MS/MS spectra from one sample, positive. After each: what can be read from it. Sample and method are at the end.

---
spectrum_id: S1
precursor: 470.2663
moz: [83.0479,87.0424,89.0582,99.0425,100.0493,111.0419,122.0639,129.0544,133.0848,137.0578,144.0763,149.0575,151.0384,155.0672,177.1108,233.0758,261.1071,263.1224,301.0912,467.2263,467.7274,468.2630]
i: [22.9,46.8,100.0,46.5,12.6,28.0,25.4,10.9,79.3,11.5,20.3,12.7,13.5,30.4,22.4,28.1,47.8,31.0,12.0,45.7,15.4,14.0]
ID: By mass alone: 89.0582 C4H9O2+, 87.0424 C4H7O2+. RT 3.8 min.

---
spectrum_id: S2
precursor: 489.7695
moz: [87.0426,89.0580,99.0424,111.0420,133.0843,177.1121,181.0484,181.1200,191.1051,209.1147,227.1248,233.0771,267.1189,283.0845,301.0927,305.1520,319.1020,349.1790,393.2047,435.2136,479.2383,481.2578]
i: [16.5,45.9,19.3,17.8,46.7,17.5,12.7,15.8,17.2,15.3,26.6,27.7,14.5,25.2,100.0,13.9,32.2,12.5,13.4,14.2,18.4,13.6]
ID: By mass alone: 89.0580 C4H9O2+, 87.0426 C4H7O2+. RT 3.8 min.

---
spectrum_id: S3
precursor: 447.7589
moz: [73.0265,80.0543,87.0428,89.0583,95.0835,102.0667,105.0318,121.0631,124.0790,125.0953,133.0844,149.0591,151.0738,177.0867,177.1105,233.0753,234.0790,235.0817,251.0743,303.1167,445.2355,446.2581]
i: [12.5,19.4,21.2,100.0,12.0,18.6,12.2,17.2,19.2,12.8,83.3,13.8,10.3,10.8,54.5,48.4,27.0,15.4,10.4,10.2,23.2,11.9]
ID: By mass alone: 89.0583 C4H9O2+, 87.0428 C4H7O2+, 73.0265 C3H5O2+. RT 3.8 min.

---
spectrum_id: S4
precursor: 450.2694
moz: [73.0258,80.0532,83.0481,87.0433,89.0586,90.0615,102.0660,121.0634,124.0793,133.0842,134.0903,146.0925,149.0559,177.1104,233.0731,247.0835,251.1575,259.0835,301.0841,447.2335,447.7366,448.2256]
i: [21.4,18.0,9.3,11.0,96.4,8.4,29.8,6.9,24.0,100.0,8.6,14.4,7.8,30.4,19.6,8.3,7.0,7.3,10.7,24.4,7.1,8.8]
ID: By mass alone: 89.0586 C4H9O2+, 87.0433 C4H7O2+. RT 3.8 min.

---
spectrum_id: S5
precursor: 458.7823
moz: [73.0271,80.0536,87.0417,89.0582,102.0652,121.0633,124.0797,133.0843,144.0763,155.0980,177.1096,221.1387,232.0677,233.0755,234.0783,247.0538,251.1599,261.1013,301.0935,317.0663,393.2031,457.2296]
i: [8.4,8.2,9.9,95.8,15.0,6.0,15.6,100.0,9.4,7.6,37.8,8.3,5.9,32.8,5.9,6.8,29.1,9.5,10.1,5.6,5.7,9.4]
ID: By mass alone: 89.0582 C4H9O2+, 73.0271 C3H5O2+. RT 3.8 min.

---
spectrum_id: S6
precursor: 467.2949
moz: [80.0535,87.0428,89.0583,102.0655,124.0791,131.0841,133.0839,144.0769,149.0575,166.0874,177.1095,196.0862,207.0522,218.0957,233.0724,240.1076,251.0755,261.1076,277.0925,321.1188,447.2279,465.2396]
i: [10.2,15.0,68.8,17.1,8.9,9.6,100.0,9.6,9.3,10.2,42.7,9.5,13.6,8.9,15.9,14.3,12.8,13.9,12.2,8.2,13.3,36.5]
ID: By mass alone: 89.0583 C4H9O2+, 87.0428 C4H7O2+. RT 3.8 min.

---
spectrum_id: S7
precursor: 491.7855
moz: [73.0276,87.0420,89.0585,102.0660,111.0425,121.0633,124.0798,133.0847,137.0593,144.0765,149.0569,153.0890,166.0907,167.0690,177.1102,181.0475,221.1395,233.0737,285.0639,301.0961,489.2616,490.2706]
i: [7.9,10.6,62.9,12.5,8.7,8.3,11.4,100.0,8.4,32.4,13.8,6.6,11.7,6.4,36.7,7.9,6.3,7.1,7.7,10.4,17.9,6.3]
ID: By mass alone: 89.0585 C4H9O2+, 87.0420 C4H7O2+, 73.0276 C3H5O2+. RT 3.9 min.

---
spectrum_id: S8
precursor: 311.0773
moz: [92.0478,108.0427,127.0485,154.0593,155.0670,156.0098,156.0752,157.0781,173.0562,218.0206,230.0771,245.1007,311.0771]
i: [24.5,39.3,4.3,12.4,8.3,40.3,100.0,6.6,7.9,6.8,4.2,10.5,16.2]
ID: [M+H]+ of C12H14N4O4S, probably Sulfadimethoxine, COc1cc(NS(=O)(=O)c2ccc(N)cc2)nc(OC)n1. RT 3.9 min.
Candidates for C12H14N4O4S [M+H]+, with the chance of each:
- Sulfadimethoxine, COc1cc(NS(=O)(=O)c2ccc(N)cc2)nc(OC)n1 (0.79)
- sulphamoprine, COc1cc(OC)nc(NS(=O)(=O)c2ccc(N)cc2)n1 (0.09)
- Sulfadoxine, COc1ncnc(NS(=O)(=O)c2ccc(N)cc2)c1OC (0.05)
- other (0.07)
Assigned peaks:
- m/z 311.0771 C12H15N4O4S+ precursor
- m/z 245.1007 C12H13N4O2+ (H2O2S lost)
- m/z 173.0562 C6H9N2O4+
- m/z 156.0752 C6H10N3O2+ (*Nc1cc(OC)nc(OC)n1)
- m/z 154.0593 C6H8N3O2+ (*Nc1cc(OC)nc(OC)n1)
- m/z 127.0485 C5H7N2O2+
- m/z 92.0478 C6H6N+ (*c1ccc(N)cc1)

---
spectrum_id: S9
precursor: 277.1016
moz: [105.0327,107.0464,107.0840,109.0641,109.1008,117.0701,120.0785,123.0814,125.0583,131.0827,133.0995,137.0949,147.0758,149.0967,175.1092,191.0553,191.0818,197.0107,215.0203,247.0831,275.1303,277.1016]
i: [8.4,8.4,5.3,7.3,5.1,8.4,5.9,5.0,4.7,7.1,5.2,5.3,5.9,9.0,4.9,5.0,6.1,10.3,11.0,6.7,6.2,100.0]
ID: Ion formula probably C13H18NaO5+. A better scan would help confirm this. RT 3.9 min.
Assigned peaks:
- m/z 277.1016 C13H18NaO5+ precursor
- m/z 175.1092 C10H16NaO+
- m/z 149.0967 C10H13O+
- m/z 123.0814 C8H11O+
- m/z 117.0701 C9H9+
- m/z 109.1008 C8H13+
- m/z 107.0464 C5H8NaO+

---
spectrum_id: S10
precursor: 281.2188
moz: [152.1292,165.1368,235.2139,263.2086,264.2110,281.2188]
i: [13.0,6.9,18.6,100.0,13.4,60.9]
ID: Ion formula probably C16H29N2O2+. RT 4.1 min.
Assigned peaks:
- m/z 281.2188 C16H29N2O2+ precursor
- m/z 263.2086 C16H27N2O+ (H2O lost)
- m/z 235.2139 C15H27N2+ (CH2O2 lost)
- m/z 165.1368 C10H17N2+

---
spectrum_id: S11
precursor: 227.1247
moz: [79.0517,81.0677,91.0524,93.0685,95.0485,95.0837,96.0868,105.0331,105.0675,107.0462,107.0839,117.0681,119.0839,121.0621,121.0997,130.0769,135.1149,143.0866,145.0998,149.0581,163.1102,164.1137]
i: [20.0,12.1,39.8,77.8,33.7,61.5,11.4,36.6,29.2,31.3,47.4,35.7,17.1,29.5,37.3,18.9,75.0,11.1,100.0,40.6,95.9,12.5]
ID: Ion formula probably C10H20NaO4+. The call may need more than this one scan. RT 4.1 min.
Assigned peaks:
- m/z 163.1102 C9H16NaO+ (CH2O2 + H2O lost)
- m/z 121.0621 C6H10NaO+
- m/z 107.0462 C5H8NaO+

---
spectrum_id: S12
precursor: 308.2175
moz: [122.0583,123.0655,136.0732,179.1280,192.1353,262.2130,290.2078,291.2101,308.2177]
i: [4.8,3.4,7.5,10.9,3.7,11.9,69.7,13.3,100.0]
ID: Neutral losses: H2O to 290.2078, CH2O2 to 262.2130. RT 4.2 min.

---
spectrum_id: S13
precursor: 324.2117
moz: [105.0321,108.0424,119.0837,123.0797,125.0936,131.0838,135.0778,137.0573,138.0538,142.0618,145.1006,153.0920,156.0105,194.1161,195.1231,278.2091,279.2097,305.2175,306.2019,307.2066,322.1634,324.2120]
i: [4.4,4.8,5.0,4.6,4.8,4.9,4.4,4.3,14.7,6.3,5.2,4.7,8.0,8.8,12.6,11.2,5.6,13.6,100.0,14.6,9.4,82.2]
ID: Neutral losses: H2O to 306.2019. Formula candidates: C13H30N3O6+, score 0.65. The first would be C13H29N3O6 as [M+H]+. Under C13H30N3O6+: fragment formulas: 306.2019 C13H28N3O5+, 278.2091 C12H28N3O4+, 195.1231 C8H19O5+, 194.1161 C11H16NO2+, 153.0920 C9H13O2+, 145.1006 C11H13+, 142.0618 C5H8N3O2+, 138.0538 C7H8NO2+, 137.0573 C3H9N2O4+, 135.0778 C4H11N2O3+, 131.0838 C10H11+, 123.0797 C8H11O+, 119.0837 C9H11+. RT 4.3 min.

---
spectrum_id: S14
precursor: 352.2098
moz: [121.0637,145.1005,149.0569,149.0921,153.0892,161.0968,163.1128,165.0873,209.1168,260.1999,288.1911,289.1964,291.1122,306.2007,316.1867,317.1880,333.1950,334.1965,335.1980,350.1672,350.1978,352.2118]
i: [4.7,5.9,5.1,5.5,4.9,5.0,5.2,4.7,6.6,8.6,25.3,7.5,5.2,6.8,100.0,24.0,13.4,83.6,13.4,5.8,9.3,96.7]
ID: Ion formula probably C19H30NO5+. A better scan would help confirm this. RT 4.4 min.
Assigned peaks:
- m/z 352.2118 C19H30NO5+ precursor
- m/z 316.1867 C19H26NO3+ (2 H2O lost)
- m/z 260.1999 C17H26NO+ (C2H4O4 lost)
- m/z 209.1168 C12H17O3+
- m/z 163.1128 C11H15O+
- m/z 161.0968 C11H13O+
- m/z 153.0892 C9H13O2+
- m/z 145.1005 C11H13+
- m/z 121.0637 C8H9O+

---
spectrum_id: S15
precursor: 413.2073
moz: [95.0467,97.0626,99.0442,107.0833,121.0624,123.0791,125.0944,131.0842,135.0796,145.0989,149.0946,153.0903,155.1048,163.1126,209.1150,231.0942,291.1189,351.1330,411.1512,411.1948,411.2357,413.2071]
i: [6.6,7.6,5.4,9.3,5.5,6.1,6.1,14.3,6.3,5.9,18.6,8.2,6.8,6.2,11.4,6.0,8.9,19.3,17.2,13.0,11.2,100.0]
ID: [M+NH4]+ of C20H29NO5S; a weak lead is latrunculin B, CC1=CC(=O)OC2CC(CCC(C)C=CCC1)OC(O)(C1CSC(=O)N1)C2 or something close to it. A better scan would help confirm this. RT 4.4 min.
Candidates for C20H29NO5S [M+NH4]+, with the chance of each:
- latrunculin B, CC1=CC(=O)OC2CC(CCC(C)C=CCC1)OC(O)(C1CSC(=O)N1)C2 (0.30)
- COC1(C2CSC(=O)N2)CC2CC(CCCC=CCCC(C)=CC(=O)O2)O1 (0.03)
- CC1(C)C=CCCC=CC(=O)OC2CC(CC1)OC(O)(C1CSC(=O)N1)C2 (0.03)
- other (0.64)
Assigned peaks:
- m/z 413.2071 C20H33N2O5S+ precursor
- m/z 351.1330 C17H23N2O4S+ (C3H10O lost)
- m/z 163.1126 C11H15O+
- m/z 155.1048 C9H15O2+
- m/z 153.0903 C9H13O2+
- m/z 149.0946 C10H13O+
- m/z 145.0989 C6H13N2O2+
- m/z 135.0796 C9H11O+
- m/z 131.0842 C10H11+
- m/z 125.0944 C8H13O+
- m/z 123.0791 C8H11O+
- m/z 121.0624 C3H9N2O3+
- m/z 99.0442 C5H7O2+

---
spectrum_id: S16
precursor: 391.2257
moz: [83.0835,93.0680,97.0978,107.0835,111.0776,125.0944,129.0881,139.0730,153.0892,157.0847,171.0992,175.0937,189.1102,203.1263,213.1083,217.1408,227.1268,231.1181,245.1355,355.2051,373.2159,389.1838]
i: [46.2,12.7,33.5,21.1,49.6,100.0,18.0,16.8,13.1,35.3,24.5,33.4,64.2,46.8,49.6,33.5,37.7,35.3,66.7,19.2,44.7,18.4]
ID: [M+H]+ of C20H32F2O5; probably Lubiprostone, CCCCC(F)(F)C1(O)CCC2C(CC(=O)C2CCCCCCC(=O)O)O1 or a near isomer. A better scan would help confirm this. RT 4.4 min.
Candidates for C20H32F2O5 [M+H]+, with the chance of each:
- Lubiprostone, CCCCC(F)(F)C1(O)CCC2C(CC(=O)C2CCCCCCC(=O)O)O1 (0.10)
- other (0.90)
Assigned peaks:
- m/z 373.2159 C20H31F2O4+ (H2O lost)
- m/z 355.2051 C20H29F2O3+ (2 H2O lost)
- m/z 231.1181 C12H17F2O2+
- m/z 175.0937 C9H13F2O+
- m/z 171.0992 C10H13F2+
- m/z 157.0847 C8H13O3+
- m/z 153.0892 C9H13O2+
- m/z 125.0944 C8H13O+
- m/z 93.0680 C7H9+

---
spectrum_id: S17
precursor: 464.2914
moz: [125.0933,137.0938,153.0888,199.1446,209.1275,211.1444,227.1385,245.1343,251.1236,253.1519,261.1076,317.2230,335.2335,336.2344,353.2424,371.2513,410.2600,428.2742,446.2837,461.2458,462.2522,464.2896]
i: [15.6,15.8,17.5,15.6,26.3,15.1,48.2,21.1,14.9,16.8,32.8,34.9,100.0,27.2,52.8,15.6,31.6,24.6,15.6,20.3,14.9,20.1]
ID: Ion formula probably C26H40NO6+. What was isolated is the M+2 isotope of that ion. RT 4.5 min.

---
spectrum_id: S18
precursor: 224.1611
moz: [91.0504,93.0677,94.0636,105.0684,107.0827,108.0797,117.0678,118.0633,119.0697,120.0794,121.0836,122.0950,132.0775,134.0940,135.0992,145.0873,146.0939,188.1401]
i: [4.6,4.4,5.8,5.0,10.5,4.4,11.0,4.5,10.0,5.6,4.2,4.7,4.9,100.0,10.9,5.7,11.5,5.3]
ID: Formula candidates: C8H22N3O4+, score 0.64. The first would be C8H21N3O4 as [M+H]+. Under C8H22N3O4+: fragments: 188.1401 C8H18N3O2+, 145.0873 C7H13O3+, 119.0697 C5H11O3+, 118.0633 C8H8N+, 108.0797 C7H10N+, 107.0827 C3H11N2O2+, 94.0636 C6H8N+, 91.0504 C2H7N2O2+. RT 4.6 min.

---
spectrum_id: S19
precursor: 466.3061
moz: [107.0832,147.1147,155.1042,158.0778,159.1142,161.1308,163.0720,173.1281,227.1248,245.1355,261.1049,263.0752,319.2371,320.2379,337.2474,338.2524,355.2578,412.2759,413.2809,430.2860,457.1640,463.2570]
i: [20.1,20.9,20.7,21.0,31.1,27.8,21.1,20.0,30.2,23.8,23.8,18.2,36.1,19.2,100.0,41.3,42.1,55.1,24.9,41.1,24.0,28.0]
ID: Neutral losses: 2 H2O to 430.2860, 3 H2O to 412.2759. RT 4.6 min.

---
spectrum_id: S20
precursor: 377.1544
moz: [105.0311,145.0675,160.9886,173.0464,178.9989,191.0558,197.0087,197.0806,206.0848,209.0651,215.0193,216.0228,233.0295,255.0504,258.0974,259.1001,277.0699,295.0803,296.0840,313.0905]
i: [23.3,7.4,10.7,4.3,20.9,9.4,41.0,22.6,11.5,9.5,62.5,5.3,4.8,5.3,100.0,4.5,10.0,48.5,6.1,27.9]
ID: Formula candidates: C15H25N2O9+, score 0.21. RT 4.6 min.

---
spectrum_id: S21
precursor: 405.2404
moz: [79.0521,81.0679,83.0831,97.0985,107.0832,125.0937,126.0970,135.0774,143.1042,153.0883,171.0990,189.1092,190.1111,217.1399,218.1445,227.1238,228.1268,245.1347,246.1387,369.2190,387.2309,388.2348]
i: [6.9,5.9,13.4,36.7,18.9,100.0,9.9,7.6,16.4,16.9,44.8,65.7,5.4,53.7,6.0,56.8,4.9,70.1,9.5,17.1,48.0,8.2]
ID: Neutral losses: H2O to 387.2309, 2 H2O to 369.2190. RT 4.7 min.

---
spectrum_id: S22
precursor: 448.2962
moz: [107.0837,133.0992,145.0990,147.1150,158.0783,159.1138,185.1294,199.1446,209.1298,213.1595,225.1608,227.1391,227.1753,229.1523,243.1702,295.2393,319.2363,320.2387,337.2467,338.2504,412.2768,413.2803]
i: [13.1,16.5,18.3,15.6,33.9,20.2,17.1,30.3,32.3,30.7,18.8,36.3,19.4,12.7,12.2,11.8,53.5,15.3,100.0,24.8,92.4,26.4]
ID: Ion formula probably C22H42NO8+. A better scan would help confirm this. RT 4.8 min.

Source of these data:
Sample origin: Homo sapiens
Instrument: maXis
Preparation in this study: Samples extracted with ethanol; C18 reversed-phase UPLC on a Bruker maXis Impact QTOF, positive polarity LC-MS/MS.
Material: feces
Method: C18 RP-UPLC maXis Impact positive mode
Clinical group: healthy late preterm infant
Tags: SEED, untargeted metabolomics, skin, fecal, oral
